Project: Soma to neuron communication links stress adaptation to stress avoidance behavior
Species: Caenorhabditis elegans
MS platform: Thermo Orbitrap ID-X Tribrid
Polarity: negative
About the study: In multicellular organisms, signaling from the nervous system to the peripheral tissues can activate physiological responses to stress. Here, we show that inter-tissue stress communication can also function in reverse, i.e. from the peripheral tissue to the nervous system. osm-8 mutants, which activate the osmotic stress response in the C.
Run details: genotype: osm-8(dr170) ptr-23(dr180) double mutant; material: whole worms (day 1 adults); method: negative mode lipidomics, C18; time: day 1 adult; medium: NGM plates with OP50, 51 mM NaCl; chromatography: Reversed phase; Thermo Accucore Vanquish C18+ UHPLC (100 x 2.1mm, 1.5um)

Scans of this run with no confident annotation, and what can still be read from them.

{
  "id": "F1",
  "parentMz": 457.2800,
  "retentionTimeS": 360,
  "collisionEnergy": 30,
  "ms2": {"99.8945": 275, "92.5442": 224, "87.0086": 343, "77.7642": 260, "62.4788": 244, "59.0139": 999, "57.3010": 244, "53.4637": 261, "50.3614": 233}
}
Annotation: Tentative composition C24H41O8-. Much of the strong signal is not assigned to this ion. The spectrum may be mixed.

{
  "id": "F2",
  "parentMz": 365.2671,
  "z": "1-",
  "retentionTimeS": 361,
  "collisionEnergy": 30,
  "ms2": {"365.2686": [161, "C20H38NaO4- precursor"], "283.2643": [999, "C18H35O2-"], "112.6382": 27, "71.8347": 31, "59.0139": [112, "C2H3O2-"], "53.1196": 29}
}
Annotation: Tentative composition C20H38NaO4-. This ion alone may not settle the call. Confidence 0.79.

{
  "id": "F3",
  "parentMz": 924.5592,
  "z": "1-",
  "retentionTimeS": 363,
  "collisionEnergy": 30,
  "ms2": {"924.5613": [999, "C49H83NO13P- precursor"], "670.9127": 40, "498.2680": 56, "487.2773": 40, "434.3941": 36, "305.2480": [72, "C20H33O2-"], "297.3629": 40, "281.2523": 40, "113.0245": [69, "C5H5O3-"], "103.0310": 37}
}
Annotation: Tentative composition C49H83NO13P-. Confidence 0.52.
